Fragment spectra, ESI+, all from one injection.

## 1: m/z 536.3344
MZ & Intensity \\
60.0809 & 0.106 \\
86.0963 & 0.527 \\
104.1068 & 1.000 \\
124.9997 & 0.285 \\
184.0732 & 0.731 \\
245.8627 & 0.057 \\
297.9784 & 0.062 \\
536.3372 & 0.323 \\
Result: Tentatively the lipid LPC 18:2;O (C26H50NO8P, [M+H]+). Eluted at 6.8 min.
Fragment ions: 60.0809: C3H10N+; 86.0963: C5H12N+; 104.1068: C5H14NO+; 124.9997: C2H6O4P+; 184.0732: C5H15NO4P+; 536.3372: C26H51NO8P+ precursor

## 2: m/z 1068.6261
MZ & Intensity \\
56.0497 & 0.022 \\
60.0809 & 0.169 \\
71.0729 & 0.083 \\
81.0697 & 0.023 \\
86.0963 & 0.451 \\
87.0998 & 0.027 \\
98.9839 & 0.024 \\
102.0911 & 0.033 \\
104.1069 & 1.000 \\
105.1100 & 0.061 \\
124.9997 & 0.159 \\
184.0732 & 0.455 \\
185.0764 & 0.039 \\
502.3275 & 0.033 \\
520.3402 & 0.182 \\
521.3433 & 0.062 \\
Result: By mass alone: 104.1069 C5H14NO+, 86.0963 C5H12N+, 60.0809 C3H10N+. No confident formula. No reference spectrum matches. Eluted at 7.3 min.

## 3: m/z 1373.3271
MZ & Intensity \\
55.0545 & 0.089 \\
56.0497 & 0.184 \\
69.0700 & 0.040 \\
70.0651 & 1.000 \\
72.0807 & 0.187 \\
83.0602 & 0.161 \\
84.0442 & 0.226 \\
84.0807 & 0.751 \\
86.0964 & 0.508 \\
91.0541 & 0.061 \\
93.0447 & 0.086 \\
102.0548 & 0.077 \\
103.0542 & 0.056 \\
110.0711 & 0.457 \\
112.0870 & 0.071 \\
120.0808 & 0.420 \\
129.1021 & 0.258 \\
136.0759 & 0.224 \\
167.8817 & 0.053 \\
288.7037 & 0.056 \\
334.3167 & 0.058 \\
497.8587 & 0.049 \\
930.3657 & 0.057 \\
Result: By mass alone: 136.0759 C8H10NO+, 129.1021 C6H13N2O+, 120.0808 C8H10N+, 112.0870 C5H10N3+, 110.0711 C5H8N3+, 103.0542 C8H7+, 102.0548 C4H8NO2+, 93.0447 C5H5N2+, 91.0541 C7H7+, 86.0964 C5H12N+, 84.0807 C5H10N+, 84.0442 C4H6NO+, 83.0602 C4H7N2+, 72.0807 C4H10N+, 70.0651 C4H8N+, 56.0497 C3H6N+, 55.0545 C4H7+. No confident formula. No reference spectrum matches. Eluted at 6.7 min.

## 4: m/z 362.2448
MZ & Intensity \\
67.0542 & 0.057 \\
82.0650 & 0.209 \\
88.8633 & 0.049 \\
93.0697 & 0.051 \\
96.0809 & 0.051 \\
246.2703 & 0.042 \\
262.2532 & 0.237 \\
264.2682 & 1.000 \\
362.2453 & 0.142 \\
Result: Likely the lipid SPBP 18:1;O2 (C18H38NO5P, [M+H-H2O]+). Eluted at 6.9 min.
Fragment ions: 67.0542: C5H7+; 82.0650: C5H8N+; 93.0697: C7H9+; 96.0809: C6H10N+; 262.2532: C18H32N+ (loss of H5O4P); 264.2682: C18H34N+ (loss of H3PO4); 362.2453: C18H37NO4P+ precursor

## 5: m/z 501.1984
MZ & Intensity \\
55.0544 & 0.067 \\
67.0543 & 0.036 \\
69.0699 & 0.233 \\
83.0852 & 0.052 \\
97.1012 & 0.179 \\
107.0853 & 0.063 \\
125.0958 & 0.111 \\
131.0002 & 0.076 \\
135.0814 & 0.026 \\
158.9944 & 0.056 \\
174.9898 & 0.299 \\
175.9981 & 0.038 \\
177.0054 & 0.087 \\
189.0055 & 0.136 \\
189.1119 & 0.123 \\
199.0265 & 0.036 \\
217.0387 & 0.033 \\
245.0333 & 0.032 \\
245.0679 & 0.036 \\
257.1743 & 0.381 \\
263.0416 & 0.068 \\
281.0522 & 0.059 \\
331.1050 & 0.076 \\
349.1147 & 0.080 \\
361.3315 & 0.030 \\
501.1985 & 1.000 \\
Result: By mass alone: 125.0958 C8H13O+, 107.0853 C8H11+, 97.1012 C7H13+, 83.0852 C6H11+, 69.0699 C5H9+, 67.0543 C5H7+, 55.0544 C4H7+. No confident formula. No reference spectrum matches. Eluted at 6.7 min.

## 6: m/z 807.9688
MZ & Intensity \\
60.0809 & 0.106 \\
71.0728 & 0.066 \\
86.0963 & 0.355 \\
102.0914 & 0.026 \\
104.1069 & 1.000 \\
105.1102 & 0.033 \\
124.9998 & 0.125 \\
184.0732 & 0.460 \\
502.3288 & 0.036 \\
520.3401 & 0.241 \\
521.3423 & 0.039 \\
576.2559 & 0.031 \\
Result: By mass alone: 104.1069 C5H14NO+, 86.0963 C5H12N+, 60.0809 C3H10N+. No confident formula. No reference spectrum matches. Eluted at 7.4 min.

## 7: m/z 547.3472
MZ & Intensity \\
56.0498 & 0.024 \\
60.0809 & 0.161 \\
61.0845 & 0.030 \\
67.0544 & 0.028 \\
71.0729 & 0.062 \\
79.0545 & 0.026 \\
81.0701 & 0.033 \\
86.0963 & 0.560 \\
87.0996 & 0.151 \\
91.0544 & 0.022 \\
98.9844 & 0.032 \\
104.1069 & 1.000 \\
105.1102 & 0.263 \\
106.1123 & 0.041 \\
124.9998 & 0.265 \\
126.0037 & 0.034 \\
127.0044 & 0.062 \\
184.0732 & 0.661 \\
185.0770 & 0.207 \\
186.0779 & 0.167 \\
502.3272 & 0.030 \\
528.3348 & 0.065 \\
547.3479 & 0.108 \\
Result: By mass alone: 104.1069 C5H14NO+, 86.0963 C5H12N+, 60.0809 C3H10N+. No confident formula. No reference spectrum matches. Eluted at 7.4 min.

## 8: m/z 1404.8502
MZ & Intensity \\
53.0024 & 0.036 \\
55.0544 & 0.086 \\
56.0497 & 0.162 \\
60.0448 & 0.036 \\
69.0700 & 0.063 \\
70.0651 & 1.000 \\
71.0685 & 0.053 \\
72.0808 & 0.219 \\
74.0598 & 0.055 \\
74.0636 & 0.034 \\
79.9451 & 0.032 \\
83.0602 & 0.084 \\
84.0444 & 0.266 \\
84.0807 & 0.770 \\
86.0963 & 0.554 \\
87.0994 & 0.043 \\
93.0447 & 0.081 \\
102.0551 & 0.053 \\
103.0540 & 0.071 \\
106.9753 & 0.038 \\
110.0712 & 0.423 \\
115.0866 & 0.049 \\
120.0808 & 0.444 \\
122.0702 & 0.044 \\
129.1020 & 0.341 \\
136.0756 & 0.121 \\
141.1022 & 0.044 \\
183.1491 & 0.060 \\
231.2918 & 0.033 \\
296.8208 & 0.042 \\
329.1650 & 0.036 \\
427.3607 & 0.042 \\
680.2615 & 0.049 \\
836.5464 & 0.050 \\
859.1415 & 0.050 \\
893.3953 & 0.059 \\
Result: By mass alone: 136.0756 C8H10NO+, 129.1020 C6H13N2O+, 120.0808 C8H10N+, 110.0712 C5H8N3+, 103.0540 C8H7+, 102.0551 C4H8NO2+, 93.0447 C5H5N2+, 86.0963 C5H12N+, 84.0807 C5H10N+, 84.0444 C4H6NO+, 83.0602 C4H7N2+, 74.0598 C3H8NO+, 72.0808 C4H10N+, 70.0651 C4H8N+, 69.0700 C5H9+, 56.0497 C3H6N+, 55.0544 C4H7+. No confident formula. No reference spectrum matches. Eluted at 6.7 min.

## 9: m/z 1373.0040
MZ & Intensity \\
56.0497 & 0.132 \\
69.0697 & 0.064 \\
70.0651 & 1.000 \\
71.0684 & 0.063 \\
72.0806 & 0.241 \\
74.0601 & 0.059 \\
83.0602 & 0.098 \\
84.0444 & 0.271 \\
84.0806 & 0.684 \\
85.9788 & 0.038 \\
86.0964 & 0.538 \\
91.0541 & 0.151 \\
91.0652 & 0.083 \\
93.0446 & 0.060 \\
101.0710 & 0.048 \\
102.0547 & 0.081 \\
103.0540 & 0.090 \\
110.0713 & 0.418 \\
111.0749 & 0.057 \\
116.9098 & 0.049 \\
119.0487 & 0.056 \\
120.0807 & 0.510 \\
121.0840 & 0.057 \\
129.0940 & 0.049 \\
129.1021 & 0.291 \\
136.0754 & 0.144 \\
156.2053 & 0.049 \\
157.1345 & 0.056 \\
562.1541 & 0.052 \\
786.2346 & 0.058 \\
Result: By mass alone: 136.0754 C8H10NO+, 129.1021 C6H13N2O+, 120.0807 C8H10N+, 110.0713 C5H8N3+, 103.0540 C8H7+, 102.0547 C4H8NO2+, 93.0446 C5H5N2+, 91.0541 C7H7+, 86.0964 C5H12N+, 84.0806 C5H10N+, 84.0444 C4H6NO+, 83.0602 C4H7N2+, 74.0601 C3H8NO+, 72.0806 C4H10N+, 70.0651 C4H8N+, 69.0697 C5H9+, 56.0497 C3H6N+. No confident formula. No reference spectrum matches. Eluted at 6.7 min.

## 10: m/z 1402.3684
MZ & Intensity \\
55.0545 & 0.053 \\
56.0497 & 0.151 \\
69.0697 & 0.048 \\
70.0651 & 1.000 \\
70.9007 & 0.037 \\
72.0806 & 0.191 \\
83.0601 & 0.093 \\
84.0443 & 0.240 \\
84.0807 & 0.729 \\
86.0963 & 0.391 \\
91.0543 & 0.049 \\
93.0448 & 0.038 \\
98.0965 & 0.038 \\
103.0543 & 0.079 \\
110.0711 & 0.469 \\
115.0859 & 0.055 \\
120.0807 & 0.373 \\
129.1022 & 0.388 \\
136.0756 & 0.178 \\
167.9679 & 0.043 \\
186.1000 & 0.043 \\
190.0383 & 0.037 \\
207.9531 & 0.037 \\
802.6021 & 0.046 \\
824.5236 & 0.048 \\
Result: By mass alone: 136.0756 C8H10NO+, 129.1022 C6H13N2O+, 120.0807 C8H10N+, 115.0859 C5H11N2O+, 110.0711 C5H8N3+, 103.0543 C8H7+, 86.0963 C5H12N+, 84.0807 C5H10N+, 84.0443 C4H6NO+, 83.0601 C4H7N2+, 72.0806 C4H10N+, 70.0651 C4H8N+, 56.0497 C3H6N+, 55.0545 C4H7+. No confident formula. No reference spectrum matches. Eluted at 6.7 min.

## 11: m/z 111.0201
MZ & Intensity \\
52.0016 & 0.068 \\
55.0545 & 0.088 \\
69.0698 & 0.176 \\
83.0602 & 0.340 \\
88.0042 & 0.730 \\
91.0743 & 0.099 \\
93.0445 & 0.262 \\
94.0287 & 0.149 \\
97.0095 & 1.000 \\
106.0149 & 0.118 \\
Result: No confident formula. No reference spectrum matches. Eluted at 6.6 min.

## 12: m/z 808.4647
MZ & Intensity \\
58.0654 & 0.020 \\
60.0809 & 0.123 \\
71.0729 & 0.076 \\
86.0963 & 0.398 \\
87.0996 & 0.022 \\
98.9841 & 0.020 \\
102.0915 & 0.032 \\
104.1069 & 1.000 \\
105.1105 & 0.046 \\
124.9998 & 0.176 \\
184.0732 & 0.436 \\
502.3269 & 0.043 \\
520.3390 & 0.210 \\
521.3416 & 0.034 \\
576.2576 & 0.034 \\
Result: By mass alone: 104.1069 C5H14NO+, 86.0963 C5H12N+, 60.0809 C3H10N+. No confident formula. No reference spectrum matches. Eluted at 7.4 min.

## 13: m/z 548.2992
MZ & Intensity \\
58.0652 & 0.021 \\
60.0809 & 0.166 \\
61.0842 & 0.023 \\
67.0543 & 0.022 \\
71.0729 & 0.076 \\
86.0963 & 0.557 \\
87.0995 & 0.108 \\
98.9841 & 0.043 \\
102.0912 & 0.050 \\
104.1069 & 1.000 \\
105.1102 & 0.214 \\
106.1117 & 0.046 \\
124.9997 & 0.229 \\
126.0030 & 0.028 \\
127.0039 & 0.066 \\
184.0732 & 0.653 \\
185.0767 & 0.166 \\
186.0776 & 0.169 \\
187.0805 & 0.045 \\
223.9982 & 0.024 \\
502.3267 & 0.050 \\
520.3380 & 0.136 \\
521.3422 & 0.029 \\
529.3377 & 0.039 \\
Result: By mass alone: 104.1069 C5H14NO+, 86.0963 C5H12N+, 60.0809 C3H10N+. No confident formula. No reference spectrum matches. Eluted at 7.3 min.

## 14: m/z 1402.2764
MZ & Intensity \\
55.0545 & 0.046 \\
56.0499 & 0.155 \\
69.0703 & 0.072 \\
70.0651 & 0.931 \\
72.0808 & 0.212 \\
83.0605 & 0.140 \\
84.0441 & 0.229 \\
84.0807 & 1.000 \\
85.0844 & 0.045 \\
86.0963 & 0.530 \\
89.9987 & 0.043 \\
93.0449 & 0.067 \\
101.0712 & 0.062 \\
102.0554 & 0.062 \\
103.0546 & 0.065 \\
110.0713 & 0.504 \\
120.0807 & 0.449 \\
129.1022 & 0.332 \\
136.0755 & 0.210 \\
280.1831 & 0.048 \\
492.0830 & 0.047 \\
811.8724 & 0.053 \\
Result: By mass alone: 136.0755 C8H10NO+, 129.1022 C6H13N2O+, 120.0807 C8H10N+, 110.0713 C5H8N3+, 103.0546 C8H7+, 102.0554 C4H8NO2+, 101.0712 C4H9N2O+, 93.0449 C5H5N2+, 86.0963 C5H12N+, 84.0807 C5H10N+, 84.0441 C4H6NO+, 83.0605 C4H7N2+, 72.0808 C4H10N+, 70.0651 C4H8N+, 69.0703 C5H9+, 56.0499 C3H6N+. No confident formula. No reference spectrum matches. Eluted at 6.7 min.

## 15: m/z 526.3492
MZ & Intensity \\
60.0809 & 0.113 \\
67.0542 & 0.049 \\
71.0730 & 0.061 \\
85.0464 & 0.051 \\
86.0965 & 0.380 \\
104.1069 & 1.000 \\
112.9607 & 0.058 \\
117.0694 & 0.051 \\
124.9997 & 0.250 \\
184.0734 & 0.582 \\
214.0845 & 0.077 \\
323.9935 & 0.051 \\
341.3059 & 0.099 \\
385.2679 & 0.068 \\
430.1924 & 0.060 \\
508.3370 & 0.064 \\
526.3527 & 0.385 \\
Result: Tentatively the lipid LPC 17:0;O (C25H52NO8P, [M+H]+). Eluted at 7.4 min.
Fragment ions: 60.0809: C3H10N+; 67.0542: C5H7+; 86.0965: C5H12N+; 104.1069: C5H14NO+; 117.0694: C9H9+; 124.9997: C2H6O4P+; 184.0734: C5H15NO4P+; 214.0845: C6H17NO5P+; 341.3059: C21H41O3+; 526.3527: C25H53NO8P+ precursor

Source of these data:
Sample origin: Mus musculus
Instrument: Q Exactive
Extract: 70% methanol
Material: blood serum
Title: BAAT knockout mouse metabolome
Keywords: Mouse, bile acid, BAAT
Accession: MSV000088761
